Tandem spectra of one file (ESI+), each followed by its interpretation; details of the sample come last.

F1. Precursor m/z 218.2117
- > 50 %: 218.2116 [C12H28NO2+ (precursor)]
- 15–50 %: 183.1017, 156.1748 [C10H22N+], 142.0863, 98.0965 [C6H12N+]
- 4–15 %: 165.0911, 155.1067, 143.1067, 116.1070 [C6H14NO+], 114.1278 [C7H16N+], 100.1121 [C6H14N+], 99.0441
- ≤ 4 %: 176.1282, 118.1226 [C6H16NO+]
-> [M+H]+ of C12H27NO2; a weak lead is 2-[2-(dibutylamino)ethoxy]ethanol, CCCCN(CCCC)CCOCCO or something close to it. Confidence 0.50. Retention time: 225 s.
Chance of each structure for C12H27NO2 [M+H]+: 2-[2-(dibutylamino)ethoxy]ethanol, CCCCN(CCCC)CCOCCO: 0.22; none of these: 0.78

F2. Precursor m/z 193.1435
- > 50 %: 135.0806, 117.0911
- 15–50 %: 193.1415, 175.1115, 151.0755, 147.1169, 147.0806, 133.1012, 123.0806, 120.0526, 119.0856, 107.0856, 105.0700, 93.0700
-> Ion C9H21O4+, likely [M+H]+ of C9H20O4; structure open. Retention time: 226 s.

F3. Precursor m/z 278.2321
- > 50 %: 174.1489 [C9H20NO2+]
- 15–50 %: 156.1384, 98.0964 [C6H12N+]
- 4–15 %: 278.2319 [C14H32NO4+ (precursor)], 236.1494, 116.1070 [C6H14NO+], 103.0390 [C4H7O3+]
- ≤ 4 %: 218.1747, 218.1392, 114.0913
-> Tentative composition C14H32NO4+. A better scan would help confirm this. Confidence 0.61. Retention time: 227 s.

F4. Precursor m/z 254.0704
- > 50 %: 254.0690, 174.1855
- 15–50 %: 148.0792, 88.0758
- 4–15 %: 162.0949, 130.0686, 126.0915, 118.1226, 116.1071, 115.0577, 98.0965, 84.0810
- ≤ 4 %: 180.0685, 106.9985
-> Small ions: 126.0915 C7H12NO+, 118.1226 C6H16NO+, 116.1071 C6H14NO+, 98.0965 C6H12N+, 88.0758 C4H10NO+, 84.0810 C5H10N+. Retention time: 228 s.

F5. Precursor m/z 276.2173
- > 50 %: 276.2181 [C14H30NO4+ (precursor)], 174.1491 [C9H20NO2+], 143.1068 [C8H15O2+]
- 15–50 %: 258.1703, 156.1385 [C9H18NO+], 154.1228
- 4–15 %: 216.1235, 172.1334 [C9H18NO2+], 114.0914 [C6H12NO+], 112.0758 [C6H10NO+], 103.0391 [C4H7O3+], 98.0966 [C6H12N+]
- ≤ 4 %: 223.1328, 116.1071
-> Tentative composition C14H30NO4+. A better scan would help confirm this. Confidence 0.74. Retention time: 228 s.

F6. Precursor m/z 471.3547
- > 50 %: 471.3546 [C24H47N4O5+ (precursor)]
- 15–50 %: 358.2704 [C18H36N3O4+], 228.1598 [C12H22NO3+], 114.0914 [C6H12NO+]
- 4–15 %: 453.3431 [C24H45N4O4+], 341.2440 [C18H33N2O4+], 340.2602 [C18H34N3O3+], 322.2493 [C18H32N3O2+], 245.1862 [C12H25N2O3+], 227.1756 [C12H23N2O2+], 209.1650 [C12H21N2O+], 96.0808 [C6H10N+]
- ≤ 4 %: 454.3286 [C24H44N3O5+], 132.1022 [C6H14NO2+]
-> [M+H]+ of C24H46N4O5; best candidate, uncertain: NCCCCCC(=O)NCCCCCC(=O)NCCCCCC(=O)NCCCCCC(=O)O. Confidence 0.59. Retention time: 229 s.
Chance of each structure for C24H46N4O5 [M+H]+: NCCCCCC(=O)NCCCCCC(=O)NCCCCCC(=O)NCCCCCC(=O)O: 0.59; none of these: 0.41

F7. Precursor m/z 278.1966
- > 50 %: 218.1752 [C11H24NO3+], 174.1490 [C9H20NO2+], 156.1385 [C9H18NO+]
- 15–50 %: 278.1971 [C13H28NO5+ (precursor)], 98.0965 [C6H12N+]
- 4–15 %: 236.1495 [C10H22NO5+], 216.1960 [C12H26NO2+], 160.1333 [C8H18NO2+], 138.1278 [C9H16N+], 116.1071 [C6H14NO+], 114.0914 [C6H12NO+], 103.0390 [C4H7O3+], 81.0701 [C6H9+]
- ≤ 4 %: 158.1542
-> Tentative composition C13H28NO5+. Confidence 0.83. Retention time: 229 s.

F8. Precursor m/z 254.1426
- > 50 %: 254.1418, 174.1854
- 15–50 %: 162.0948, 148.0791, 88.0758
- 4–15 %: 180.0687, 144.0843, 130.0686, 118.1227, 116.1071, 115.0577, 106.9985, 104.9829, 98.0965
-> Formula candidates: C10H24NO4S+, score 0.23. Neutral losses: SO3 to 174.1854. Small ions: 174.1854 C10H24NO+, 118.1227 C6H16NO+, 116.1071 C6H14NO+, 98.0965 C6H12N+, 88.0758 C4H10NO+. Retention time: 230 s.

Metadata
Source given for the study: environmental samples
Instrument: Q Exactive
Study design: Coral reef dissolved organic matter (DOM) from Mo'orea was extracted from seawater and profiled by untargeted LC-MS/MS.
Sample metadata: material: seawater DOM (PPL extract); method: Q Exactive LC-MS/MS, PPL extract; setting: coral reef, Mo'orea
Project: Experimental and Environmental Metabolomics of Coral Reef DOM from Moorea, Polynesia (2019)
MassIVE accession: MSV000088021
